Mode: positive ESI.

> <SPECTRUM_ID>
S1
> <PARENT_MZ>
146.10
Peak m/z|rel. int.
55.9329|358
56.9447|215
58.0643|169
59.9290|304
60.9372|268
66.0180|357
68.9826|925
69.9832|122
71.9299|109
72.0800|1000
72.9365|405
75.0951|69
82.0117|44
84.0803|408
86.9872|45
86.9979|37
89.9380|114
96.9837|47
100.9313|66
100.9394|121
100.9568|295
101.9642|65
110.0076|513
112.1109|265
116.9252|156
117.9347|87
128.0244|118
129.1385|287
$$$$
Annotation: Likely inorganic or metal-containing ion. This scan alone may not settle the call. Retention 0.9 min.

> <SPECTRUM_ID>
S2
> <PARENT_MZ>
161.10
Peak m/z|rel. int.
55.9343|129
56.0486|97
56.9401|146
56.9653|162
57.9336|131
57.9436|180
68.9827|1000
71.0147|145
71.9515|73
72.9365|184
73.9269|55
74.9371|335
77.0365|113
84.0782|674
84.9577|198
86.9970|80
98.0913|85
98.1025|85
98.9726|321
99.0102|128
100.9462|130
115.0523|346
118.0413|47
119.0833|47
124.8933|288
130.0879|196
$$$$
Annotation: Likely inorganic or metal-containing ion. This scan alone may not settle the call. Retention 0.9 min.

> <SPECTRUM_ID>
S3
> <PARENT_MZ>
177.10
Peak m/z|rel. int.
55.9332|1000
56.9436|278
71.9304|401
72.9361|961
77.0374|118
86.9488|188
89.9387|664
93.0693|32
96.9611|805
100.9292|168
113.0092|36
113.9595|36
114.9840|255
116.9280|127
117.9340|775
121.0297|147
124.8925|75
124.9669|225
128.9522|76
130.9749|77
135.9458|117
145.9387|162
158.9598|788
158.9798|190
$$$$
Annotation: Likely inorganic or metal-containing ion. Retention 0.9 min.

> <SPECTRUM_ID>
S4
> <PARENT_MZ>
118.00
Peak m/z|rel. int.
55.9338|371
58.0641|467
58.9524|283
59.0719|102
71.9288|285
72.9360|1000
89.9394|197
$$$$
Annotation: Likely inorganic or metal-containing ion. Retention 0.9 min.

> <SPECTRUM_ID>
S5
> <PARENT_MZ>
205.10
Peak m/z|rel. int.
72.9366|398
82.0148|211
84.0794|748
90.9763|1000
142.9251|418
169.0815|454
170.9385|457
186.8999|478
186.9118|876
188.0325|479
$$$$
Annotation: Likely inorganic or metal-containing ion. This scan alone may not settle the call. Retention 0.9 min.

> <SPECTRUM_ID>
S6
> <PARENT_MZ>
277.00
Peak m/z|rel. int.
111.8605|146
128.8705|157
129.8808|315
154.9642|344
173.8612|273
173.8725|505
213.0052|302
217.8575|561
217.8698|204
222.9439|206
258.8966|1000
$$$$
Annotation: Likely inorganic or metal-containing ion. This scan alone may not settle the call. Retention 0.9 min.

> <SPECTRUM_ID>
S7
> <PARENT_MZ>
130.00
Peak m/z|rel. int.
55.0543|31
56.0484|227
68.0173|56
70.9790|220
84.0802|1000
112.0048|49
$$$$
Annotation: Likely inorganic or metal-containing ion. This scan alone may not settle the call. Retention 0.9 min.

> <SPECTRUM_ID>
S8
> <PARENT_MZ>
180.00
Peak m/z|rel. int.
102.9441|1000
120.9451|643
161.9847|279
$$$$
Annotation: Likely inorganic or metal-containing ion. This scan alone may not settle the call. Retention 0.9 min.

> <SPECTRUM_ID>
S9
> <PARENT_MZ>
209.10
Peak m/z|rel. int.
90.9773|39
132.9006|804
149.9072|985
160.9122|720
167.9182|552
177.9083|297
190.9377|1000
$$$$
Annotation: Likely inorganic or metal-containing ion. Retention 0.9 min.

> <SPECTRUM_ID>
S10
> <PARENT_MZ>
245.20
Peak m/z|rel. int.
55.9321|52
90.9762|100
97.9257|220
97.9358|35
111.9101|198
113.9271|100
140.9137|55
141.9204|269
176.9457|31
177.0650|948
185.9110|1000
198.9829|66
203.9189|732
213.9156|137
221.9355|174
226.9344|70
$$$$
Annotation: Likely inorganic or metal-containing ion. This scan alone may not settle the call. Retention 0.9 min.

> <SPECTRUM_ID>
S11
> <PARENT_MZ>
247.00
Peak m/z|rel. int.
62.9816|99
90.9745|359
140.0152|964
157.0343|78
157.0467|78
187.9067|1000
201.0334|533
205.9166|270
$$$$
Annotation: Likely inorganic or metal-containing ion. This scan alone may not settle the call. The spectrum may be mixed. Retention 0.9 min.

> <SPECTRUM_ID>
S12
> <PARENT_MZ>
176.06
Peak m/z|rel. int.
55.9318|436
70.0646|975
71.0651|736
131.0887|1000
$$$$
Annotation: Likely inorganic or metal-containing ion. This scan alone may not settle the call. Retention 0.9 min.

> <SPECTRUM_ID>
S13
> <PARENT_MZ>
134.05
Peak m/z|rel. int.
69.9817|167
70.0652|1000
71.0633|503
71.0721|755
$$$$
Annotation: Likely inorganic or metal-containing ion. This scan alone may not settle the call. Retention 0.9 min.

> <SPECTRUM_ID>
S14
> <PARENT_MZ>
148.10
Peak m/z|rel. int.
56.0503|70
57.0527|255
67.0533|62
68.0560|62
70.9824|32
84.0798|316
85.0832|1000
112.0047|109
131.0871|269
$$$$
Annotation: Likely inorganic or metal-containing ion. This scan alone may not settle the call. Retention 0.9 min.

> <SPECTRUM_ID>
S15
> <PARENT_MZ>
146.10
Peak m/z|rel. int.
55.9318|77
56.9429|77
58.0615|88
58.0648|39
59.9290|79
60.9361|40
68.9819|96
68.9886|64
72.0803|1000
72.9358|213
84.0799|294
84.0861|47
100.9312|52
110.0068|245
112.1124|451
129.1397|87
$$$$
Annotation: Likely inorganic or metal-containing ion. This scan alone may not settle the call. Retention 0.9 min.

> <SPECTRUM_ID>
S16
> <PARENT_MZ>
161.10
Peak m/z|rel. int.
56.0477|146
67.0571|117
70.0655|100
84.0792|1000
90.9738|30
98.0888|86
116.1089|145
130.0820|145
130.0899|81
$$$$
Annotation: Likely inorganic or metal-containing ion. This scan alone may not settle the call. Retention 0.9 min.

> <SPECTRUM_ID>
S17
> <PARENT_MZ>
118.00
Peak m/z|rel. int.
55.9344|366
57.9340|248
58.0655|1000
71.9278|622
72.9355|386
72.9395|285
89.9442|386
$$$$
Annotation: Likely inorganic or metal-containing ion. Retention 0.9 min.

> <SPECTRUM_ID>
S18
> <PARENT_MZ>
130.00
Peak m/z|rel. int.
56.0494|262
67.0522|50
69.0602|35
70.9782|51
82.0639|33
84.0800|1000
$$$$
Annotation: Likely inorganic or metal-containing ion. This scan alone may not settle the call. Retention 0.9 min.

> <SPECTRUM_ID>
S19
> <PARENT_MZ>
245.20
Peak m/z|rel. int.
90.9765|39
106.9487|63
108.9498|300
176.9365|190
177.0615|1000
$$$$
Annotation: Likely inorganic or metal-containing ion. This scan alone may not settle the call. Retention 0.9 min.

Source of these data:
Species: Mus musculus
Instrument: ABI Sciex 5600 TripleTOF
Genotype: wild type
Treatment: PCB126
Material: serum
Sample: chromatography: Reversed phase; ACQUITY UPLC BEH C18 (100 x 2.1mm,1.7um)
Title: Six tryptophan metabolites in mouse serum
